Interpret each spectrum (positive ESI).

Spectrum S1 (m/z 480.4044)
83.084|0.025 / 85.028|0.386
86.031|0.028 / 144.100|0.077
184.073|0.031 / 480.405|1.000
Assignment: Ranked ion formulas (unconfirmed): C29H54NO4+, score 0.83. If C29H54NO4+: assigned ions: 144.100 C7H14NO2+, 85.028 C4H5O2+, 83.084 C6H11+. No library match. RT = 499 s

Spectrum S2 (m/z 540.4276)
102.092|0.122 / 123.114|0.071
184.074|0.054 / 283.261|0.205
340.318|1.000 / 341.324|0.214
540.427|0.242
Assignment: Likely formula C31H57NO6 ([M+H]+, ion C31H58NO6+). RT = 475 s.
Fragment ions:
- 102.092 C5H12NO+
- 283.261 C18H35O2+
- 340.318 C21H42NO2+
- 540.427 C31H58NO6+ precursor
Possible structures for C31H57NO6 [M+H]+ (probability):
- 0.23 CCCCCCCCCCCCCCCC(=O)OCCN1C(C)(C)CC(OC(=O)CCC(=O)O)CC1(C)C (in silico)
- 0.77 something else

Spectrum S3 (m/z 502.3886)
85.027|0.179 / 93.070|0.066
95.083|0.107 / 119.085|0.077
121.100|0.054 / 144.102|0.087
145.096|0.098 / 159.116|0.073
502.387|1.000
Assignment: Ion formula probably C31H52NO4+. RT = 468 s.
Fragment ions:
- 85.027 C4H5O2+
- 93.070 C7H9+
- 119.085 C9H11+
- 121.100 C9H13+
- 144.102 C7H14NO2+
- 159.116 C12H15+
- 502.387 C31H52NO4+ precursor

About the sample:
Source given for the study: food metagenome
Acquired on: maXis
Preparation in this study: Standard ethanol extraction of food; C18 reversed-phase UHPLC; Bruker maXis Impact qTOF, positive polarity LC-MS/MS.
Extract: ethanol
Method: C18 UHPLC, positive mode, maXis Impact
Material: salmon w/o spice
Title: GFOP - Food - plate25 complex mixed
